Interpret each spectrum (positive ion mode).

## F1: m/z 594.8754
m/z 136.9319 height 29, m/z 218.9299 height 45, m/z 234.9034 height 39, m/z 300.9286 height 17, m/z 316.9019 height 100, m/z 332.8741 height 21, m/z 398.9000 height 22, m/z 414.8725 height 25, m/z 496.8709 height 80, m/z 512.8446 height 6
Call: Reads as inorganic or metal-containing ion. A better scan would help confirm this. RT = 0.4 min

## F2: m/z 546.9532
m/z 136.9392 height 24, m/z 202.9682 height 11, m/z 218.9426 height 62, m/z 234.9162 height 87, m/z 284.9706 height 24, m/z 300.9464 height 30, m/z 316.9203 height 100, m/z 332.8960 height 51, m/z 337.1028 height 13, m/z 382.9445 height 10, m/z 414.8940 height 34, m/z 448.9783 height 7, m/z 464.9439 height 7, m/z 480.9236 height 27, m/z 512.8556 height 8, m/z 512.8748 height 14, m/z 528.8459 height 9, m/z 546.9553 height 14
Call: Reads as inorganic or metal-containing ion. RT = 0.5 min

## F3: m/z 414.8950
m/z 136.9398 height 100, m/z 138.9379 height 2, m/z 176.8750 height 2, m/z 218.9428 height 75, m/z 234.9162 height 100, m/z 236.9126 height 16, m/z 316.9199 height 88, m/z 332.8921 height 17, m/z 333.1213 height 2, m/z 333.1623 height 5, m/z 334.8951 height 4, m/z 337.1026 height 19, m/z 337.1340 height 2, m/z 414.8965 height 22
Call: Reads as inorganic or metal-containing ion. RT = 0.5 min

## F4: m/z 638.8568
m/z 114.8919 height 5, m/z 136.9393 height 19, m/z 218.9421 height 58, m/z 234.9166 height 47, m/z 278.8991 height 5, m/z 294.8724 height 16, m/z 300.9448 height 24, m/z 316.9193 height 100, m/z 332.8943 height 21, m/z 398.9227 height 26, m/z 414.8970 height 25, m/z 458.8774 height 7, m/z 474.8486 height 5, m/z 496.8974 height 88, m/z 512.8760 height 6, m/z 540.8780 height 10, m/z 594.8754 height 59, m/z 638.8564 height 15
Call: Reads as inorganic or metal-containing ion. RT = 0.4 min

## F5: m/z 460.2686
m/z 119.0859 height 57 assignment C9H11+, m/z 133.0645 height 2, m/z 135.0804 height 19 assignment C9H11O+, m/z 281.1377 height 11 assignment C15H21O5+, m/z 295.1168 height 2, m/z 415.2110 height 100 assignment C24H31O6+ (C2H7N lost), m/z 460.2688 height 84 assignment C26H38NO6+ precursor
Call: Ion formula probably C26H38NO6+. RT = 0.8 min

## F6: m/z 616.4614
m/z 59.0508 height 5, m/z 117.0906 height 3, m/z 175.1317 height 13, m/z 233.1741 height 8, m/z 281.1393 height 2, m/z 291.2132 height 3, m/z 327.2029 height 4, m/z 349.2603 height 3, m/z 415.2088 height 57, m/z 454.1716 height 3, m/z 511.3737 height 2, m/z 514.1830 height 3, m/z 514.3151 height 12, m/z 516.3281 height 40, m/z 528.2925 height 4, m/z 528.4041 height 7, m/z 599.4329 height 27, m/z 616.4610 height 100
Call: Ion formula probably C30H66NO11+. A better scan would help confirm this. RT = 0.6 min

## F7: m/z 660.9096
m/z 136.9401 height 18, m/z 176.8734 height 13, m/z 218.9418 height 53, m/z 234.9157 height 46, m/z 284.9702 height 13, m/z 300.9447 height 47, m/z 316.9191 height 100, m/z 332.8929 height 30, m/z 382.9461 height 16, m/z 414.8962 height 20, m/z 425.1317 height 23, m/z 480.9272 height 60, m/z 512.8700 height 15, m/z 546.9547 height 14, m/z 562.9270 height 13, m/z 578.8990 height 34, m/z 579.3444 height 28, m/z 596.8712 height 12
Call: Reads as inorganic or metal-containing ion. RT = 0.5 min

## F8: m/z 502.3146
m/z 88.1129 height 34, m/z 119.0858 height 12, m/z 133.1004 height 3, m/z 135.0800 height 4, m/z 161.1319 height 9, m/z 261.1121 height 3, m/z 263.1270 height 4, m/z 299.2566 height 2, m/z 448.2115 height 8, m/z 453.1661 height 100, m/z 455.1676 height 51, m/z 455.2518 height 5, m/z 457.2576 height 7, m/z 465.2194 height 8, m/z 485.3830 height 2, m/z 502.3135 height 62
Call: Small ions: 119.0858 C9H11+, 88.1129 C5H14N+. RT = 0.9 min

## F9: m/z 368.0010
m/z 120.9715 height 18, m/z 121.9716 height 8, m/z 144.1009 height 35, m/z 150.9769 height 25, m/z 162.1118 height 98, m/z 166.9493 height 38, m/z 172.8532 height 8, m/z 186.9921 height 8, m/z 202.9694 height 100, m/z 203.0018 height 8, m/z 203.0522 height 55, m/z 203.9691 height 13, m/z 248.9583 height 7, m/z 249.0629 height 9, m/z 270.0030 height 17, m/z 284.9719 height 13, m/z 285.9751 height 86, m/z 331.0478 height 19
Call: Reads as inorganic or metal-containing ion. A better scan would help confirm this. RT = 0.4 min

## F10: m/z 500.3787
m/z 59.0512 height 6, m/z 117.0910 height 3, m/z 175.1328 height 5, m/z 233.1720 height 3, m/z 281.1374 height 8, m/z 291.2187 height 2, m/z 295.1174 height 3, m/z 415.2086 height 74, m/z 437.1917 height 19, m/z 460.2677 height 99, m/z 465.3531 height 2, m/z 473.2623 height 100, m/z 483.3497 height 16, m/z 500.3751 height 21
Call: Ion formula probably C24H54NO9+. Some main peaks are unassigned, so the spectrum may be mixed. RT = 0.6 min

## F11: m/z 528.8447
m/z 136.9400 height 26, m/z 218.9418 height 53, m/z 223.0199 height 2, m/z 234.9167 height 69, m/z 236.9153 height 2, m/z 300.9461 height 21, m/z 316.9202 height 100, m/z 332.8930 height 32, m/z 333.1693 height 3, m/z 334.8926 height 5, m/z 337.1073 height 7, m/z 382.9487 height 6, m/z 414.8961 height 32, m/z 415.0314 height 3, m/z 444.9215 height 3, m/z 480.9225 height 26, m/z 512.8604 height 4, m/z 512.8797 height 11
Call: Reads as inorganic or metal-containing ion. A better scan would help confirm this. RT = 0.5 min

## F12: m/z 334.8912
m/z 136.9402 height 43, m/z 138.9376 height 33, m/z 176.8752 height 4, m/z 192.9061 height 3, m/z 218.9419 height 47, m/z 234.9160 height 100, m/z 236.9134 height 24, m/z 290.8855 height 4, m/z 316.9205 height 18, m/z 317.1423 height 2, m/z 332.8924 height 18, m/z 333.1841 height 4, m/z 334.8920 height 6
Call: Reads as inorganic or metal-containing ion. RT = 0.4 min

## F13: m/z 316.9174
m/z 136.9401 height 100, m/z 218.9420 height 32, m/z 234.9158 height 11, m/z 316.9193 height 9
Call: Likely salt cluster ion: C4H9O8PNaK2+. RT = 0.4 min

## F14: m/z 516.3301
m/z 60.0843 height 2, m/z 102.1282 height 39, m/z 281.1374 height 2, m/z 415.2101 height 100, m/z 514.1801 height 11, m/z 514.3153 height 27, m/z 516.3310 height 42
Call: Tentative formulas, best first: C30H46NO6+, score 0.44. Small ions: 102.1282 C6H16N+. RT = 0.6 min

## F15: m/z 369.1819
m/z 55.0576 height 14, m/z 57.0739 height 5, m/z 83.0499 height 12 assignment C5H7O+, m/z 129.0671 height 5 assignment C5H9N2O2+, m/z 133.0638 height 4, m/z 147.1163 height 5 assignment C11H15+, m/z 175.0142 height 10, m/z 213.1930 height 7, m/z 227.0422 height 6, m/z 235.0712 height 7 assignment C11H11N2O4+, m/z 239.1458 height 4, m/z 257.0569 height 23 assignment C13H9N2O4+, m/z 283.1099 height 5, m/z 313.1171 height 100 assignment C17H17N2O4+ (C4H8 lost), m/z 313.8562 height 10, m/z 314.0049 height 3, m/z 352.2753 height 4, m/z 369.1823 height 59 assignment C21H25N2O4+ precursor
Call: Ion formula probably C21H25N2O4+. RT = 0.8 min

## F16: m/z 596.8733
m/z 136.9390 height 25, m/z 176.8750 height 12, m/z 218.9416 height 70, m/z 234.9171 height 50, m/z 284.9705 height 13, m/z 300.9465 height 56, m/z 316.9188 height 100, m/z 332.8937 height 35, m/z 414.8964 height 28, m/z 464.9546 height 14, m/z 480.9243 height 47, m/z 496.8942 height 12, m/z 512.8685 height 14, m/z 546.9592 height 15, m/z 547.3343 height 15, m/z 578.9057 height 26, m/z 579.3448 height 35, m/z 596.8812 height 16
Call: Reads as inorganic or metal-containing ion. RT = 0.5 min

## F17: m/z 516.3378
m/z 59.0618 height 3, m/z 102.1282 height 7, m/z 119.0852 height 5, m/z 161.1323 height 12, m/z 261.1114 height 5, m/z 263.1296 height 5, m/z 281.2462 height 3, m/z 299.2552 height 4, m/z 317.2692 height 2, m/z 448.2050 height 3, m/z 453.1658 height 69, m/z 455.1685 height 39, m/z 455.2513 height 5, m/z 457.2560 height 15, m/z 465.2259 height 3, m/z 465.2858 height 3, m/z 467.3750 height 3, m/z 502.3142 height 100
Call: Small ions: 161.1323 C12H17+, 102.1282 C6H16N+. RT = 0.9 min

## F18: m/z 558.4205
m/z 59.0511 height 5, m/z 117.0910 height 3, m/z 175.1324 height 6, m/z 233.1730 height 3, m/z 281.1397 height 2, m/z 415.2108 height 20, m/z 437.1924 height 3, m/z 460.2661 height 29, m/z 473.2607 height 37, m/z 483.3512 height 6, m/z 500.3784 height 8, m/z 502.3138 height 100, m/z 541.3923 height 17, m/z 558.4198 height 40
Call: Ion formula probably C27H60NO10+. Some main peaks are unassigned, so the spectrum may be mixed. RT = 0.6 min

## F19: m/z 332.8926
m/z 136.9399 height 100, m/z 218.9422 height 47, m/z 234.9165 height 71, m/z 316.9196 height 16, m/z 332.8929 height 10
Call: Reads as inorganic or metal-containing ion. RT = 0.4 min

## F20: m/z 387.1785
m/z 53.0411 height 4, m/z 69.0347 height 4 assignment C4H5O+, m/z 81.0348 height 2, m/z 83.0486 height 2, m/z 93.0712 height 2, m/z 102.1273 height 2, m/z 105.0702 height 100 assignment C8H9+, m/z 119.0479 height 5 assignment C8H7O+, m/z 119.0833 height 3, m/z 121.0636 height 36 assignment C8H9O+, m/z 127.0425 height 5, m/z 129.0543 height 8 assignment C6H9O3+, m/z 133.0638 height 5 assignment C9H9O+, m/z 147.0552 height 2, m/z 147.0639 height 2, m/z 159.1327 height 5, m/z 387.1739 height 21
Call: [M+H]+ of C22H26O6; best candidate, uncertain: Cc1ccc(C2OC3COC(c4ccc(C)cc4)OC3C(C(O)CO)O2)cc1. RT = 0.6 min.
Structure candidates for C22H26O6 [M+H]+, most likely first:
  Cc1ccc(C2OC3COC(c4ccc(C)cc4)OC3C(C(O)CO)O2)cc1 (0.59)
  Cc1ccc(COC2OC3COC(c4ccc(C)cc4)OC3C(O)C2O)cc1 (0.05)
  not listed (0.36)

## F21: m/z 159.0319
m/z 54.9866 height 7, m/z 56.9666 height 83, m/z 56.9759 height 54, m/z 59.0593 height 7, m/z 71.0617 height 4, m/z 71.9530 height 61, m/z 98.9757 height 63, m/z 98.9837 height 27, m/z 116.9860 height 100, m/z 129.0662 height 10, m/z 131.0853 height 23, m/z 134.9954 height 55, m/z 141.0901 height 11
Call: Reads as inorganic or metal-containing ion. RT = 0.2 min

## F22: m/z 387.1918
m/z 83.0506 height 2, m/z 147.1164 height 2, m/z 175.0151 height 43, m/z 227.0453 height 5 assignment C12H7N2O3+, m/z 231.0764 height 6 assignment C12H11N2O3+, m/z 235.0728 height 4 assignment C11H11N2O4+, m/z 257.0571 height 7 assignment C13H9N2O4+, m/z 258.0596 height 3, m/z 275.0660 height 9 assignment C13H11N2O5+, m/z 313.1192 height 47 assignment C17H17N2O4+ (C4H10O lost), m/z 314.1228 height 41, m/z 331.1295 height 85 assignment C17H19N2O5+ (C4H8 lost), m/z 352.1913 height 2, m/z 369.1810 height 20 assignment C21H25N2O4+ (H2O lost), m/z 369.2892 height 4, m/z 370.1848 height 63, m/z 373.1725 height 2, m/z 387.1927 height 100 assignment C21H27N2O5+ precursor
Call: Ion formula probably C21H27N2O5+. This ion alone may not settle the call. RT = 0.8 min

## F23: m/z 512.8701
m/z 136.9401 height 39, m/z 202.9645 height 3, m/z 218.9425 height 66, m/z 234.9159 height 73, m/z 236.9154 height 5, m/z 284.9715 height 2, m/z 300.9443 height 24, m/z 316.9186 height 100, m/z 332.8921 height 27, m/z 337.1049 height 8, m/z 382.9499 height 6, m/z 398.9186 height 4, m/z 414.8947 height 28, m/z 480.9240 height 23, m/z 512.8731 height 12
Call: Reads as inorganic or metal-containing ion. RT = 0.5 min

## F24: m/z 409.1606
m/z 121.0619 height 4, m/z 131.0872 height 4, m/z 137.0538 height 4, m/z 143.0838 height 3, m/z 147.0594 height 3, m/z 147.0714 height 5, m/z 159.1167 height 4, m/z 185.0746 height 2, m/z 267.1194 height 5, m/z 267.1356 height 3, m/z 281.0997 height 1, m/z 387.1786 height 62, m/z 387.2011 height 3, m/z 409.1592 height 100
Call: Composition C22H26NaO6+; not identified further. This ion alone may not settle the call. RT = 0.6 min

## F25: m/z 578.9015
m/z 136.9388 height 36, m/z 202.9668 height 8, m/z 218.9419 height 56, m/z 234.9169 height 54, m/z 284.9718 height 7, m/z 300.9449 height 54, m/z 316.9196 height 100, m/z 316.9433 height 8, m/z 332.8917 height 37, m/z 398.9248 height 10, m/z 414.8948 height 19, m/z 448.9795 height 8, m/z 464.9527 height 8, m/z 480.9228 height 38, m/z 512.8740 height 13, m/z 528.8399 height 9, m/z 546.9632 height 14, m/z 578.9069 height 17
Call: Reads as inorganic or metal-containing ion. RT = 0.5 min

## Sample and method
Species: Homo sapiens
Material: plasma
Dataset: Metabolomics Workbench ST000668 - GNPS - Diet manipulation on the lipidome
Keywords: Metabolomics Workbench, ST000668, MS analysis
